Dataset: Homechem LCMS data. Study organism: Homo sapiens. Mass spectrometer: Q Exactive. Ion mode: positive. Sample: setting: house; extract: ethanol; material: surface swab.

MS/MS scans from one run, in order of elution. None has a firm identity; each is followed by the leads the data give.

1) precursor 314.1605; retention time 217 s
high (25-100%): m/z 97.1013 [C7H13+]	98.1043	125.0959	126.0996	233.1164 [C14H17O3+ loss of CH7NO3]	279.1227 [C15H19O5+ loss of H2O + NH3]	297.1345
mid (5-25%): m/z 79.0543 [C6H7+]	97.0649 [C6H9O+]	98.0680	125.0596 [C7H9O2+]	126.0627	141.0908 [C8H13O2+]	149.0958 [C10H13O+]	153.0908 [C9H13O2+]	159.1167 [C12H15+]	170.0887	189.1117 [C9H17O4+]	190.1145	251.1280 [C14H19O4+ loss of CH5NO2]	278.1464	296.1567
ID: Tentative composition C15H24NO6+. (p = 0.59)

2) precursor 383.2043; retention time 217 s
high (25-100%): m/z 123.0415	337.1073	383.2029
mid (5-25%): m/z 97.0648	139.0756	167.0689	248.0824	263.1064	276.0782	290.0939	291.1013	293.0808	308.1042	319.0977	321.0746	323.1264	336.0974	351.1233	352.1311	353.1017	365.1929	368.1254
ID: Tentative composition C18H32NaO7+. A better scan would help confirm this.

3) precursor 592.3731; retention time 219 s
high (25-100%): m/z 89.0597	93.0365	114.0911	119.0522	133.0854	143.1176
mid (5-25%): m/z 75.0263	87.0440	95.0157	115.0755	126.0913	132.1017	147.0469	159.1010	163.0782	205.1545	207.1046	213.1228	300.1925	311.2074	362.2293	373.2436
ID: Low-mass fragments fit 143.1176 C7H15N2O+, 132.1017 C6H14NO2+, 126.0913 C7H12NO+, 115.0755 C6H11O2+, 114.0911 C6H12NO+, 89.0597 C4H9O2+, 87.0440 C4H7O2+.

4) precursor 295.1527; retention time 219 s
high (25-100%): m/z 249.1097 [C12H18NaO4+ loss of C2H6O]	295.1515 [precursor]
mid (5-25%): m/z 81.0700 [C6H9+]	93.0697 [C7H9+]	95.0853 [C7H11+]	99.0439 [C5H7O2+]	105.0698 [C8H9+]	107.0854 [C8H11+]	109.0647 [C7H9O+]	111.0804 [C7H11O+]	123.0805 [C8H11O+]	125.0596 [C7H9O2+]	125.0959	127.1113 [C8H15O+]	145.1010 [C11H13+]	149.0957 [C10H13O+]	153.0909 [C9H13O2+]	167.1063 [C10H15O2+]	205.1203 [C11H18NaO2+ loss of C3H6O3]	209.1169 [C12H17O3+ loss of C2H7NaO2]	237.0904	277.1797
ID: Tentative composition C14H24NaO5+. This ion alone may not settle the call. (p = 0.71)

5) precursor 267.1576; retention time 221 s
high (25-100%): m/z 81.0698 [C6H9+]	93.0698 [C7H9+]	95.0491 [C6H7O+]	95.0853 [C7H11+]	99.0440 [C5H7O2+]	107.0855 [C8H11+]	109.0647 [C7H9O+]	111.0805 [C7H11O+]	121.1009	123.0803 [C8H11O+]	127.1117 [C8H15O+]	135.0803 [C9H11O+]	139.0756 [C8H11O2+]	149.0957 [C10H13O+]	163.1117 [C11H15O+]	189.1268 [C13H17O+ loss of C2H6O3]	191.1062 [C12H15O2+ loss of C3H8O2]	209.1169 [C12H17O3+ loss of C3H6O]	249.1482 [C15H21O3+ loss of H2O]	267.1575 [precursor]
mid (5-25%): m/z 97.0645 [C6H9O+]	139.1118 [C9H15O+]
ID: C15H23O4+; most likely C15H22O4 as [M+H]+. No structure assigned. (p = 0.78)

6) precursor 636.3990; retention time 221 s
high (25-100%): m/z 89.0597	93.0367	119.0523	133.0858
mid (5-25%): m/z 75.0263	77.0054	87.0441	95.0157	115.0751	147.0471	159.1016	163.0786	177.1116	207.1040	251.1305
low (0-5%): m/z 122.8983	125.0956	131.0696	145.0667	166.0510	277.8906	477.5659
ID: Low-mass fragments fit 159.1016 C8H15O3+, 133.0858 C6H13O3+, 115.0751 C6H11O2+, 89.0597 C4H9O2+, 87.0441 C4H7O2+.

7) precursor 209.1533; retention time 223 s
high (25-100%): m/z 81.0700 [C6H9+]	93.0698 [C7H9+]	95.0855 [C7H11+]	99.0439 [C5H7O2+]	106.0412 [C7H6O+•]	107.0855 [C8H11+]	109.0648 [C7H9O+]	121.0646 [C8H9O+ loss of C5H12O]	121.1012	123.0803 [C8H11O+ loss of C5H10O]	133.1010 [C10H13+ loss of C3H8O2]	135.0804 [C9H11O+ loss of C4H10O]	135.1167 [C10H15+ loss of C3H6O2]	139.1116 [C9H15O+ loss of C4H6O]	145.1010 [C11H13+ loss of C2H8O2]	149.0596	151.1116 [C10H15O+ loss of C3H6O]	163.1116 [C11H15O+ loss of C2H6O]	173.1325 [C13H17+ loss of 2 H2O]	177.0543	191.1427 [C13H19O+ loss of H2O]	209.1534 [precursor]
ID: C13H21O2+; most likely C13H20O2 as [M+H]+. No structure assigned. (p = 0.85).
Ranked candidates for C13H20O2 [M+H]+: CC(=O)C=CC12OC1(C)CCCC2(C)C 40%; hydroxy-beta-ionone, CC(=O)C=CC1=C(C)CC(O)CC1(C)C 11%; something else 49%

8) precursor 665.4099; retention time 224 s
high (25-100%): m/z 143.1178 [C7H15N2O+]	205.1546 [C9H21N2O3+]	311.2075 [C15H27N4O3+]	373.2443 [C17H33N4O5+]
mid (5-25%): m/z 100.1120 [C6H14N+]	117.1386 [C6H17N2+]	126.0912 [C7H12NO+]	213.1230 [C10H17N2O3+]	329.2548 [C16H33N4O3+]	435.2806 [C19H39N4O7+]
low (0-5%): m/z 187.1435	231.1342	285.2284	347.2648
ID: Tentative composition C29H57N6O11+. (p = 0.51)
